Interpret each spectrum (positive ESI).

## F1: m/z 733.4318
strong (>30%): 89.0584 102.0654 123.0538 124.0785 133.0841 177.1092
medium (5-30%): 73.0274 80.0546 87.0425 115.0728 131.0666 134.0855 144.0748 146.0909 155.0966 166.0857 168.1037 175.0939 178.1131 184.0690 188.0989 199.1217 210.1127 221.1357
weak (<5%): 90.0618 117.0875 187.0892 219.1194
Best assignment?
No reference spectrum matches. No confident formula. By mass alone: 146.0909 C5H12N3O2+, 102.0654 C3H8N3O+, 89.0584 C4H9O2+, 73.0274 C3H5O2+. It comes off at 5.6 min.

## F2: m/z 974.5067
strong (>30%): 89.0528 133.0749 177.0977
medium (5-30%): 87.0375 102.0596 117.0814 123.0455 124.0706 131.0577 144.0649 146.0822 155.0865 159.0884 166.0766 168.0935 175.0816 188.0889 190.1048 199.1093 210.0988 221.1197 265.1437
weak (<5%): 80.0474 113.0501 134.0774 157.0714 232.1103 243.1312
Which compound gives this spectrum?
Ion formula probably C48H77O20+. What was isolated is the M+1 isotope of that ion. It comes off at 5.5 min.

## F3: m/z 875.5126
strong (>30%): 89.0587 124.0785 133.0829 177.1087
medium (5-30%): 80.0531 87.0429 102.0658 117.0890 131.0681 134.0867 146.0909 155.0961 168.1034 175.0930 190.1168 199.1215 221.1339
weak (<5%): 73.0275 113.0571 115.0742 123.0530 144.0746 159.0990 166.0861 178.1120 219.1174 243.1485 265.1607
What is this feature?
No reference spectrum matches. No confident formula. By mass alone: 146.0909 C5H12N3O2+, 89.0587 C4H9O2+, 87.0429 C4H7O2+. It comes off at 5.5 min.

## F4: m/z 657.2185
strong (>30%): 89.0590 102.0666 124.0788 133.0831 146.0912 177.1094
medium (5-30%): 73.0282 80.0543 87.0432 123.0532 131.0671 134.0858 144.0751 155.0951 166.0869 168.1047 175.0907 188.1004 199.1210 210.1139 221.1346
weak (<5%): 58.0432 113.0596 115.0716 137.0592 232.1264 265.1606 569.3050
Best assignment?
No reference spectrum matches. No confident formula. By mass alone: 146.0912 C5H12N3O2+, 144.0751 C5H10N3O2+, 89.0590 C4H9O2+, 87.0432 C4H7O2+, 73.0282 C3H5O2+. It comes off at 5.7 min.

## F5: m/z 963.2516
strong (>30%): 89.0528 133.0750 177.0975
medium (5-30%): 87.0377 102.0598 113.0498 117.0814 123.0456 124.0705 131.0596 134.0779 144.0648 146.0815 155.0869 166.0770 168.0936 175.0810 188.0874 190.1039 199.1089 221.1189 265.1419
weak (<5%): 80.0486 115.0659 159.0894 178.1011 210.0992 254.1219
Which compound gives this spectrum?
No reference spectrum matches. No confident formula. By mass alone: 144.0648 C6H10NO3+, 133.0750 C8H9N2+, 131.0596 C8H7N2+. It comes off at 5.5 min.

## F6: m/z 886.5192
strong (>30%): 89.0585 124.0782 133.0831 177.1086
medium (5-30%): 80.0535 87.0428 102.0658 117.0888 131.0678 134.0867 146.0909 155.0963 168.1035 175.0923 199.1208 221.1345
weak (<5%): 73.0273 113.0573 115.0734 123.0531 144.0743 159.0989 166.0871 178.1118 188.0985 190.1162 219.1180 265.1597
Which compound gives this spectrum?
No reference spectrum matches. No confident formula. By mass alone: 146.0909 C5H12N3O2+, 89.0585 C4H9O2+, 87.0428 C4H7O2+. It comes off at 5.5 min.

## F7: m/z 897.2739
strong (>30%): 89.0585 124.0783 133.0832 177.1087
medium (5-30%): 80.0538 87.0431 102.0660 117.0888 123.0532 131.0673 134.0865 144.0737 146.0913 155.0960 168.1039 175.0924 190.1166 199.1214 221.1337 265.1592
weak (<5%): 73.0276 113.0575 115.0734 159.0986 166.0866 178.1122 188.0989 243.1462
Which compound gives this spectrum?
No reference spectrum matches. No confident formula. By mass alone: 146.0913 C5H12N3O2+, 89.0585 C4H9O2+, 87.0431 C4H7O2+. It comes off at 5.5 min.

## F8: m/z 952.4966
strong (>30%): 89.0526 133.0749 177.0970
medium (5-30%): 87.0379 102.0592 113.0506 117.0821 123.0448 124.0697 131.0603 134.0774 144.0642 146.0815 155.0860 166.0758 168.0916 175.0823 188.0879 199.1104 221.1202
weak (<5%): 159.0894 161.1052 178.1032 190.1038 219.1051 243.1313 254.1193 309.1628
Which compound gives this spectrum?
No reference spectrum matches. No confident formula. By mass alone: 144.0642 C6H10NO3+, 133.0749 C8H9N2+. It comes off at 5.5 min.

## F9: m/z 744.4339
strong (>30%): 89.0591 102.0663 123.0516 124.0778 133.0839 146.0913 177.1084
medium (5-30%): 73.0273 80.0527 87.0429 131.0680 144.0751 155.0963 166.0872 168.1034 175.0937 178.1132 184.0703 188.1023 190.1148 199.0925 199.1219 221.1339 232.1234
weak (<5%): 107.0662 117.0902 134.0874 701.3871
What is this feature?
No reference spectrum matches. No confident formula. By mass alone: 146.0913 C5H12N3O2+, 144.0751 C5H10N3O2+, 89.0591 C4H9O2+, 87.0429 C4H7O2+, 73.0273 C3H5O2+. It comes off at 5.6 min.

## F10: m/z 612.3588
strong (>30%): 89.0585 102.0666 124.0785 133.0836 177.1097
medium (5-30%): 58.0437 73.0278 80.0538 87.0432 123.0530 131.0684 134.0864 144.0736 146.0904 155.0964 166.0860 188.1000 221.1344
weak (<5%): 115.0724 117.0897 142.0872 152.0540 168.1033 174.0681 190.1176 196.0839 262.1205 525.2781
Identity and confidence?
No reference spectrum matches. No confident formula. By mass alone: 89.0585 C4H9O2+, 87.0432 C4H7O2+, 73.0278 C3H5O2+. It comes off at 5.7 min.

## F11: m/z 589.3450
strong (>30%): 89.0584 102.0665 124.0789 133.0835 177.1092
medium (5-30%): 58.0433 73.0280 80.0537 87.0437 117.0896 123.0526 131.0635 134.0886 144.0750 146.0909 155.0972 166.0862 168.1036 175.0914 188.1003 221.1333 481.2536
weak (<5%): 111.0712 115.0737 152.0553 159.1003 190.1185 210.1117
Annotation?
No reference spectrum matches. No confident formula. By mass alone: 166.0862 C9H12NO2+, 146.0909 C5H12N3O2+, 89.0584 C4H9O2+, 87.0437 C4H7O2+, 73.0280 C3H5O2+. It comes off at 5.6 min.

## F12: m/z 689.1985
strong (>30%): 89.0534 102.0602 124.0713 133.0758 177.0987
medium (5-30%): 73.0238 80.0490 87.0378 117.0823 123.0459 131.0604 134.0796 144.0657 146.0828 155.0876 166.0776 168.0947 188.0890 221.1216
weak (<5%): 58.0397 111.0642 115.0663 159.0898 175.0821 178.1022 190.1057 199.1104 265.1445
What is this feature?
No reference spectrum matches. No confident formula. By mass alone: 144.0657 C6H10NO3+, 80.0490 C5H6N+. It comes off at 5.5 min.

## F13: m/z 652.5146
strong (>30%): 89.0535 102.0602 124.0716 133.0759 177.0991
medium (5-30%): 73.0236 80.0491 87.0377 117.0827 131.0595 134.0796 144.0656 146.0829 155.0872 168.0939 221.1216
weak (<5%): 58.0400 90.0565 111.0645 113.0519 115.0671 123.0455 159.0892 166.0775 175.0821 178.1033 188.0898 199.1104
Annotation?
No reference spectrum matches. No confident formula. By mass alone: 144.0656 C6H10NO3+, 131.0595 C8H7N2+, 80.0491 C5H6N+. It comes off at 5.6 min.

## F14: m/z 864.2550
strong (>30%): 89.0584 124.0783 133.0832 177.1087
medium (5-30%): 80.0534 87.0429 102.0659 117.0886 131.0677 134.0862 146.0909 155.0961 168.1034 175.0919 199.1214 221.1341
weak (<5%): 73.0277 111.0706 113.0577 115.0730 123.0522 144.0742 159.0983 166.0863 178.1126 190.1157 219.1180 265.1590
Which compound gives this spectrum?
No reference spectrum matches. No confident formula. By mass alone: 146.0909 C5H12N3O2+, 89.0584 C4H9O2+, 87.0429 C4H7O2+. It comes off at 5.4 min.

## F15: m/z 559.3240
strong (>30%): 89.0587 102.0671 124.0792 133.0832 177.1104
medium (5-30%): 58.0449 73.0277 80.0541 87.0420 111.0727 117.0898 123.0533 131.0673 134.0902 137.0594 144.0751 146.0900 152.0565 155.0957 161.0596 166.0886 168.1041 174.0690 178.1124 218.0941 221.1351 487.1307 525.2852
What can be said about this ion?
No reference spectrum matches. No confident formula. By mass alone: 144.0751 C5H10N3O2+, 89.0587 C4H9O2+, 73.0277 C3H5O2+. It comes off at 5.7 min.

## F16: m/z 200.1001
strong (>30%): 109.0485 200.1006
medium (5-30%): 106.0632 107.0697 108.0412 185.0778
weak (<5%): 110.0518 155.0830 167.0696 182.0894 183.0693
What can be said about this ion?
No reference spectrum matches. No confident formula. By mass alone: 107.0697 C4H11O3+. It comes off at 5.6 min.

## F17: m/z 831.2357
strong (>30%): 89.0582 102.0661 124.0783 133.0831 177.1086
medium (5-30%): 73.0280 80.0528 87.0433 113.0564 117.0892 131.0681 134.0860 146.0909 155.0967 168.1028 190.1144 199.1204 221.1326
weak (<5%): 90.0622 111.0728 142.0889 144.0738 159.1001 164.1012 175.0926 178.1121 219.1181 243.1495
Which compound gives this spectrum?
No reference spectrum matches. No confident formula. By mass alone: 146.0909 C5H12N3O2+, 87.0433 C4H7O2+, 73.0280 C3H5O2+. It comes off at 5.4 min.

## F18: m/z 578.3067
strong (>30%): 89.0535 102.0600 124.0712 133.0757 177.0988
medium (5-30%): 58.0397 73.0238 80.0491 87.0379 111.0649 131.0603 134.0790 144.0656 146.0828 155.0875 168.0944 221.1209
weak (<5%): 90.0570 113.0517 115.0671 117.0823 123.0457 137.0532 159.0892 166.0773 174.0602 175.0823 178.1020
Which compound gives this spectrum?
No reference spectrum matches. No confident formula. By mass alone: 144.0656 C6H10NO3+, 80.0491 C5H6N+. It comes off at 5.6 min.

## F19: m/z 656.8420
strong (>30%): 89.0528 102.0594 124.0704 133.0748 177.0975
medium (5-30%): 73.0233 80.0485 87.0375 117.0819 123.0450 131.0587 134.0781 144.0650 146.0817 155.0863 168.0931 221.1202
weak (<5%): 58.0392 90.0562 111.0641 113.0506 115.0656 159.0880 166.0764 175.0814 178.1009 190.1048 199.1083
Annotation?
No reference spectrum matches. No confident formula. By mass alone: 144.0650 C6H10NO3+, 133.0748 C8H9N2+, 80.0485 C5H6N+. It comes off at 5.5 min.

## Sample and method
Source given for the study: food metagenome
Mass spectrometer: maXis
Method: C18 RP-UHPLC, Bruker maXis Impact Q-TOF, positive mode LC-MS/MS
Material: food and beverage
Extract: ethanol
Project: Global Foodomics dataset 3500
